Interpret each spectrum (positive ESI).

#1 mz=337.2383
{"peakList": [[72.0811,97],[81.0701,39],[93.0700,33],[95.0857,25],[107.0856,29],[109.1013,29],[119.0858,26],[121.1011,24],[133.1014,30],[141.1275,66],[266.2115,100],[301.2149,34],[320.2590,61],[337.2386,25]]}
Low-mass fragments fit 133.1014 C10H13+, 119.0858 C9H11+, 109.1013 C8H13+, 107.0856 C8H11+, 95.0857 C7H11+, 93.0700 C7H9+, 81.0701 C6H9+, 72.0811 C4H10N+. Formula: undetermined. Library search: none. Observed at 4.1 min.

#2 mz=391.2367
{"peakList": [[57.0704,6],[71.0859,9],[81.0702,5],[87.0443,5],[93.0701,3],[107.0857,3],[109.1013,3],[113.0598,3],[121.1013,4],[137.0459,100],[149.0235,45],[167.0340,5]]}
Low-mass fragments fit 87.0443 C4H7O2+, 71.0859 C5H11+, 57.0704 C4H9+. Tentative formulas, best first: C17H35N4O4S+ (100% of fragment height). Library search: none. Observed at 4.2 min.

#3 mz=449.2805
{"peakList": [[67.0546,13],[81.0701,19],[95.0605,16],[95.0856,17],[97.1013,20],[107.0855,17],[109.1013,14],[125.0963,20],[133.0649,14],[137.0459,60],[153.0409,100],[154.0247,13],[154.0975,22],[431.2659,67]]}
Low-mass fragments fit 154.0975 C7H12N3O+, 109.1013 C8H13+, 107.0855 C8H11+, 97.1013 C7H13+, 95.0856 C7H11+, 95.0605 C5H7N2+, 81.0701 C6H9+, 67.0546 C5H7+. Formula: undetermined. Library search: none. Observed at 4.2 min.

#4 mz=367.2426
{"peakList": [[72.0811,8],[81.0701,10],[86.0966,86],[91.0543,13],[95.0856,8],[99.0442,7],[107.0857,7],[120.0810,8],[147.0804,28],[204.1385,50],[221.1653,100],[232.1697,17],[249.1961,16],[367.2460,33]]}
Low-mass fragments fit 120.0810 C8H10N+, 107.0857 C8H11+, 95.0856 C7H11+, 91.0543 C7H7+, 86.0966 C5H12N+, 81.0701 C6H9+, 72.0811 C4H10N+. Often a marker: 86.0966 (leucine or isoleucine immonium); isomers are possible. Formula: undetermined. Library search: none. Observed at 4.3 min.

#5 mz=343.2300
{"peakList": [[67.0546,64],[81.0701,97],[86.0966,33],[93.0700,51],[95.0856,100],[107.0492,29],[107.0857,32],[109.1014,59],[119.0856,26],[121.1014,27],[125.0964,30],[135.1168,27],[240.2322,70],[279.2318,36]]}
Low-mass fragments fit 135.1168 C10H15+, 125.0964 C8H13O+, 119.0856 C9H11+, 109.1014 C8H13+, 107.0857 C8H11+, 95.0856 C7H11+, 93.0700 C7H9+, 86.0966 C5H12N+, 81.0701 C6H9+, 67.0546 C5H7+. Often a marker: 86.0966 (leucine or isoleucine immonium); isomers are possible. Formula: undetermined. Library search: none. Observed at 4.3 min.

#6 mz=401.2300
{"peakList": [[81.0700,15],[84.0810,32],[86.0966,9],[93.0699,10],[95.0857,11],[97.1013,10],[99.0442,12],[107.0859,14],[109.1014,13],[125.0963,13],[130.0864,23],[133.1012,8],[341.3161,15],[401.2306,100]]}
Low-mass fragments fit 133.1012 C10H13+, 109.1014 C8H13+, 107.0859 C8H11+, 97.1013 C7H13+, 95.0857 C7H11+, 93.0699 C7H9+, 86.0966 C5H12N+, 84.0810 C5H10N+, 81.0700 C6H9+. Often a marker: 86.0966 (leucine or isoleucine immonium), 84.0810 (lysine or pipecolate immonium); isomers are possible. Formula: undetermined. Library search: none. Observed at 4.3 min.

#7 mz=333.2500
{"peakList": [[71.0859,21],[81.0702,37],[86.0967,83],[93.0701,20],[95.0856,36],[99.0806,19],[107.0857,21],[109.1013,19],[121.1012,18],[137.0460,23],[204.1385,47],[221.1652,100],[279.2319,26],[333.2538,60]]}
Low-mass fragments fit 109.1013 C8H13+, 107.0857 C8H11+, 95.0856 C7H11+, 93.0701 C7H9+, 86.0967 C5H12N+, 81.0702 C6H9+, 71.0859 C5H11+. Often a marker: 86.0967 (leucine or isoleucine immonium); isomers are possible. Tentative formulas, best first: C15H33N4O4+ (95% of fragment height). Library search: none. Observed at 4.4 min.

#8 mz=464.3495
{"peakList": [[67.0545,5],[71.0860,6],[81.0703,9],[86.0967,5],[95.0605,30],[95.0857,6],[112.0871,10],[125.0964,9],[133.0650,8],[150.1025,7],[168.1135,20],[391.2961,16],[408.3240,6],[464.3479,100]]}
Tentative formulas, best first: C26H46N3O4+ (100% of fragment height). If right, neutral C26H45N3O4, [M+H]+. If C26H46N3O4+: main product ions: 391.2961 C23H39N2O3+, 168.1135 C8H14N3O+, 150.1025 C8H12N3+, 133.0650 C9H9O+, 125.0964 C8H13O+, 112.0871 C5H10N3+, 95.0857 C7H11+, 95.0605 C5H7N2+, 86.0967 C5H12N+, 81.0703 C6H9+, 71.0860 C5H11+, 67.0545 C5H7+. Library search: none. Observed at 4.4 min.

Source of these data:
Organism or sample type: Homo sapiens
MS platform: Q Exactive
Study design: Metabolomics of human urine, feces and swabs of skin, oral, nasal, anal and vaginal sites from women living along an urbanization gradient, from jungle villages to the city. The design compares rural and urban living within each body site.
Clinical group: healthy
Extract: ethanol-water (9:1)
Method: C18 positive ESI, Q Exactive
Material: feces
Project: Amerindians UrbanizationGradient
